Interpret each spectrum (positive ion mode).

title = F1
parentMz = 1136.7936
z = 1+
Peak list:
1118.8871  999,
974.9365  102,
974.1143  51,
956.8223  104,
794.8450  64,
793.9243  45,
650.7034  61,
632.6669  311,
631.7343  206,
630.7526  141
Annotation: Best ion formula, uncertain: C60H112NO18+. What was isolated is the M+2 isotope of that ion. Observed at 58.9 min.

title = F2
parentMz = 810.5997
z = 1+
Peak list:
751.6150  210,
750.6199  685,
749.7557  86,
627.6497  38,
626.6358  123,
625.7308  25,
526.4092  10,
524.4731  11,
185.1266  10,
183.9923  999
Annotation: Best ion formula, uncertain: C46H85NO8P+. Observed at 57.5 min.

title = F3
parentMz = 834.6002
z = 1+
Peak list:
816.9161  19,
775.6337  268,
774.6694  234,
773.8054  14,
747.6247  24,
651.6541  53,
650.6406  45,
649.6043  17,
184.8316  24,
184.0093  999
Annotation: Best ion formula, uncertain: C48H85NO8P+. Observed at 56.7 min.

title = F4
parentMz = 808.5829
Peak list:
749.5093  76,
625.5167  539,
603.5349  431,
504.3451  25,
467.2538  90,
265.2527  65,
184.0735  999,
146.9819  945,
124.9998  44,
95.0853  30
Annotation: Best ion formula, uncertain: C44H84NNaO8P+. Likely class: Glycerophospholipids. This scan alone may not settle the call. Observed at 57.7 min.

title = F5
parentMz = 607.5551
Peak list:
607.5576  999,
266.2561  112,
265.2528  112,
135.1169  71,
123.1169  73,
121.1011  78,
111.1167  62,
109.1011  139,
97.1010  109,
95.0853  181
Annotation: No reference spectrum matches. Formula: undetermined. By mass alone: 135.1169 C10H15+, 123.1169 C9H15+, 121.1011 C9H13+, 111.1167 C8H15+, 109.1011 C8H13+, 97.1010 C7H13+, 95.0853 C7H11+. Observed at 59.7 min.

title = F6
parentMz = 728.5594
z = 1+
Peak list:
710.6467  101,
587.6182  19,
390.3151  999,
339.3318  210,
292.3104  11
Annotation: C41H79NO7P+; most likely C41H78NO7P as [M+H]+. No structure assigned. Likely class: Glycerophospholipids. This scan alone may not settle the call. Observed at 58.6 min.

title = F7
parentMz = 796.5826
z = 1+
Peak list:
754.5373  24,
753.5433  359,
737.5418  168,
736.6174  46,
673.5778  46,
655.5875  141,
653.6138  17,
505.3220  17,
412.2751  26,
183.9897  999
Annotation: Best ion formula, uncertain: C45H83NO8P+. This scan alone may not settle the call. Much of the strong signal is not assigned to this ion. Observed at 55.7 min.

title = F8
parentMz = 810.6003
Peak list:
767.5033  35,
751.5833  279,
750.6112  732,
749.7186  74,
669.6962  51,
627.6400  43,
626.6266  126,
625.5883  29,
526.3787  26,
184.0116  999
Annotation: Best ion formula, uncertain: C46H85NO8P+. Observed at 59.5 min.

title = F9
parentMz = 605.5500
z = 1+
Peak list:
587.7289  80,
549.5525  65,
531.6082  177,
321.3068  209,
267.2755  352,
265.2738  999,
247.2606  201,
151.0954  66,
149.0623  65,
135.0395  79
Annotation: Ion formula C39H73O4+; adduct and structure open. This scan alone may not settle the call. Much of the strong signal is not assigned to this ion. Observed at 59.4 min.

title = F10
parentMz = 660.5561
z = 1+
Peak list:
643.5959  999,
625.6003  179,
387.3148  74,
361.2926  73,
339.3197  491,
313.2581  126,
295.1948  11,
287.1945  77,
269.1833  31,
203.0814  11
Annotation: Ion formula C41H74NO5+; adduct and structure open. This scan alone may not settle the call. Much of the strong signal is not assigned to this ion. Observed at 59.1 min.

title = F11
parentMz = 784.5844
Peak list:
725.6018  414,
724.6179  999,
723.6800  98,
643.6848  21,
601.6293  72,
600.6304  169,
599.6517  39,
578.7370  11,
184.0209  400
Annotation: Best ion formula, uncertain: C44H83NO8P+. Much of the strong signal is not assigned to this ion. Observed at 58.3 min.

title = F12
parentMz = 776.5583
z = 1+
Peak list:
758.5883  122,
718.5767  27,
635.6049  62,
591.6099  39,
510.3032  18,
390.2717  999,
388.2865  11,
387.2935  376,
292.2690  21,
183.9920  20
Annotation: Ion formula C45H79NO7P+; adduct and structure open. This scan alone may not settle the call. Observed at 56.5 min.

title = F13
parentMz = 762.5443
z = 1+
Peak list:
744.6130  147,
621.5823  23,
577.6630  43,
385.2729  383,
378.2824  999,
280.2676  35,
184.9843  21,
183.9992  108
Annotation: Best ion formula, uncertain: C44H77NO7P+. Observed at 56.6 min.

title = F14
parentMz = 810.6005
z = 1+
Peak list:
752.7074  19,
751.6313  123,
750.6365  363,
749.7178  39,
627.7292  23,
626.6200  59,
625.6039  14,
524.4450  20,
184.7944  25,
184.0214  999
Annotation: Best ion formula, uncertain: C46H85NO8P+. Observed at 58.5 min.

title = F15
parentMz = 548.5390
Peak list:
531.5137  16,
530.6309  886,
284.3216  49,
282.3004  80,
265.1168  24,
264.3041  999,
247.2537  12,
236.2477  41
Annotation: Ion formula C36H70NO2+; adduct and structure open. This scan alone may not settle the call. Much of the strong signal is not assigned to this ion. Observed at 58.8 min.

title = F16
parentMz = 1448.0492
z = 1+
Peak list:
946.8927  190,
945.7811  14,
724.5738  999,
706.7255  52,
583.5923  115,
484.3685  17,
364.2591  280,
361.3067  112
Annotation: Ion formula C82H149N2O14P2+; adduct and structure open. Another ion of the same compound would help confirm this. Much of the strong signal is not assigned to this ion. Observed at 55.8 min.

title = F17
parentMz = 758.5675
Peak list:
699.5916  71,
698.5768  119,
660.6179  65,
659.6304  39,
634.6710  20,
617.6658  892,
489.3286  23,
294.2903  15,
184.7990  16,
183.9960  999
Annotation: Best ion formula, uncertain: C42H81NO8P+. This scan alone may not settle the call. Much of the strong signal is not assigned to this ion. Observed at 58.9 min.

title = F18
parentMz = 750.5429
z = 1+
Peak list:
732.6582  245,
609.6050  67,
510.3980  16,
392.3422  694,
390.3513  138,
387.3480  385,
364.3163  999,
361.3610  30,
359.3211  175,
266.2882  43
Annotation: Ion formula C43H77NO7P+; adduct and structure open. This scan alone may not settle the call. Observed at 57.1 min.

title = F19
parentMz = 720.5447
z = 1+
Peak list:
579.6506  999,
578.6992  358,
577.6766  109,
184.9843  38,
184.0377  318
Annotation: Best ion formula, uncertain: C39H77NO8P+. What was isolated is the M+2 isotope of that ion. Observed at 56.6 min.

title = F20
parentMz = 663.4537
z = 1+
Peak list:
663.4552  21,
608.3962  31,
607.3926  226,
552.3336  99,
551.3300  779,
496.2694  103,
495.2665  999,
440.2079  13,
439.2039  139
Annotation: Tentatively Tris(2,4-di-tert-butylphenyl)phosphate, CC(C)(C)c1ccc(OP(=O)(Oc2ccc(C(C)(C)C)cc2C(C)(C)C)Oc2ccc(C(C)(C)C)cc2C(C)(C)C)c(C(C)(C)C)c1 (C42H63O4P, [M+H]+). Likely class: Organic phosphoric acids and derivatives. Observed at 58.5 min.
Chance of each structure for C42H63O4P [M+H]+: Tris(2,4-di-tert-butylphenyl)phosphate, CC(C)(C)c1ccc(OP(=O)(Oc2ccc(C(C)(C)C)cc2C(C)(C)C)Oc2ccc(C(C)(C)C)cc2C(C)(C)C)c(C(C)(C)C)c1 0.64 | something else 0.36

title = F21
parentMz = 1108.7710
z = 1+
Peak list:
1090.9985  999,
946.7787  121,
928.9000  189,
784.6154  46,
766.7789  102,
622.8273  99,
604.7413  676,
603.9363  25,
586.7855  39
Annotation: Best ion formula, uncertain: C58H110NO18+. This scan alone may not settle the call. Much of the strong signal is not assigned to this ion. Observed at 58.9 min.

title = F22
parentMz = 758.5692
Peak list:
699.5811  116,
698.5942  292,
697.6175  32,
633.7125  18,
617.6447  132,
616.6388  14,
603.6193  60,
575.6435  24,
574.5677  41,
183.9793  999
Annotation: Probably PC 34:2, C42H80NO8P, as [M+H]+. Observed at 57.8 min.

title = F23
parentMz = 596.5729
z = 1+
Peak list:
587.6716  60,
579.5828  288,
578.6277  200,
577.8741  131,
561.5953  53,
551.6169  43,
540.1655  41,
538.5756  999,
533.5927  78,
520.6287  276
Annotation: Likely inorganic or metal-containing ion. Observed at 55.8 min.

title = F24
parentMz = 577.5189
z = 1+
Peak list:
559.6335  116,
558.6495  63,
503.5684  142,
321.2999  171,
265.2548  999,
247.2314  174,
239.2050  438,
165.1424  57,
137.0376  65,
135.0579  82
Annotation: Best ion formula, uncertain: C37H69O4+. This scan alone may not settle the call. Observed at 56.4 min.

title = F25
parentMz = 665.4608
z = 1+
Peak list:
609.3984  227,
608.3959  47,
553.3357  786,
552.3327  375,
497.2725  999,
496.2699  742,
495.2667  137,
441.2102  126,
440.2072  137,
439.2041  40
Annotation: Best ion formula, uncertain: C42H64O4P+. What was isolated is the M+2 isotope of that ion. Observed at 58.6 min.

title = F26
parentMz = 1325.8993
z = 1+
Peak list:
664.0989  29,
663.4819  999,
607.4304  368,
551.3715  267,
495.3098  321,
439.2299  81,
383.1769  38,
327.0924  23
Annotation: Best ion formula, uncertain: C84H127O8P2+. Another ion of the same compound would help confirm this. Much of the strong signal is not assigned to this ion. Observed at 58.7 min.

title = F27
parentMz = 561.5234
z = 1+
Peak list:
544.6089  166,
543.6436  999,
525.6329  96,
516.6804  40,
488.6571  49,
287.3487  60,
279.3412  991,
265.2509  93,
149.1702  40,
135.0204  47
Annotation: Best ion formula, uncertain: C37H69O3+. This scan alone may not settle the call. Much of the strong signal is not assigned to this ion. Observed at 58.5 min.

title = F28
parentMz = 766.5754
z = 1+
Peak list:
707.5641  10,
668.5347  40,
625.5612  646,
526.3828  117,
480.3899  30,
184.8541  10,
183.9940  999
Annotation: Best ion formula, uncertain: C44H81NO7P+. Likely class: Glycerophospholipids. Observed at 56.2 min.

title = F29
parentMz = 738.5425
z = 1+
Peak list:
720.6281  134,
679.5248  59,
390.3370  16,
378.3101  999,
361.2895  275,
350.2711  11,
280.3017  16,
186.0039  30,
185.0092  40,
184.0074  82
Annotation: Best ion formula, uncertain: C42H77NO7P+. This scan alone may not settle the call. Observed at 56.9 min.

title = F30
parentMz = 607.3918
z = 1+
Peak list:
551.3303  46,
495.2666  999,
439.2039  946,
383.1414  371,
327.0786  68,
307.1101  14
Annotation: C38H56O4P+; most likely C38H55O4P as [M+H]+. No structure assigned. Likely class: Organic phosphoric acids and derivatives. Observed at 58.6 min.
Chance of each structure for C38H55O4P [M+H]+: CC(C)(C)c1ccc(OP(=O)(Oc2ccc(C(C)(C)C)cc2C(C)(C)C)Oc2ccc(C(C)(C)C)cc2C(C)(C)C)cc1 (in silico) 0.16 | (2-tert-butylphenyl) bis(2,4-ditert-butylphenyl) phosphate, CC(C)(C)c1ccc(OP(=O)(Oc2ccccc2C(C)(C)C)Oc2ccc(C(C)(C)C)cc2C(C)(C)C)c(C(C)(C)C)c1 0.04 | something else 0.80

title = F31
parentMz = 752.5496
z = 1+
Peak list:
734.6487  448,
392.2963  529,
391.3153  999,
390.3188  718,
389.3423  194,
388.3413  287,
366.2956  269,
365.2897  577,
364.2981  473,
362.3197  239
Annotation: Best ion formula, uncertain: C43H77NO7P+. What was isolated is the M+2 isotope of that ion. Observed at 56.0 min.

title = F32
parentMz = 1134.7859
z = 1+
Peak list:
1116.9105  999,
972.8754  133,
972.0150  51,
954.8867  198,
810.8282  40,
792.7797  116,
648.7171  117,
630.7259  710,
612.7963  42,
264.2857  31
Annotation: Best ion formula, uncertain: C60H112NO18+. This scan alone may not settle the call. Much of the strong signal is not assigned to this ion. Observed at 58.8 min.

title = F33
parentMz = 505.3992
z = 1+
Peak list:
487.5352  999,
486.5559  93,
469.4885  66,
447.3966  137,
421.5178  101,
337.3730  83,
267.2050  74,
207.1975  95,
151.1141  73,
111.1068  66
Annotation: Best ion formula, uncertain: C30H53N2O4+. This scan alone may not settle the call. Observed at 59.7 min.

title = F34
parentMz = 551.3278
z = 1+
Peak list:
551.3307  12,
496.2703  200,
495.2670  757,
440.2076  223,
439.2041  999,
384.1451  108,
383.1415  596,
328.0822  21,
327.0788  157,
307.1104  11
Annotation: [M+H]+ of C34H47O4P; a weak lead is bis(2,4-ditert-butylphenyl) phenyl phosphate, CC(C)(C)c1ccc(OP(=O)(Oc2ccccc2)Oc2ccc(C(C)(C)C)cc2C(C)(C)C)c(C(C)(C)C)c1 or something close to it. Likely class: Organic phosphoric acids and derivatives. Observed at 58.6 min.
Chance of each structure for C34H47O4P [M+H]+: bis(2,4-ditert-butylphenyl) phenyl phosphate, CC(C)(C)c1ccc(OP(=O)(Oc2ccccc2)Oc2ccc(C(C)(C)C)cc2C(C)(C)C)c(C(C)(C)C)c1 0.33 | something else 0.67

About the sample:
Organism or sample type: Homo sapiens
Instrument: LTQ Orbitrap Velos
Time: 12 h
Method: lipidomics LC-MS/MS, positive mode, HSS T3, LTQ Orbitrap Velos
Material: primary lung fibroblasts
Treatment: icMERS-CoV infection
Title: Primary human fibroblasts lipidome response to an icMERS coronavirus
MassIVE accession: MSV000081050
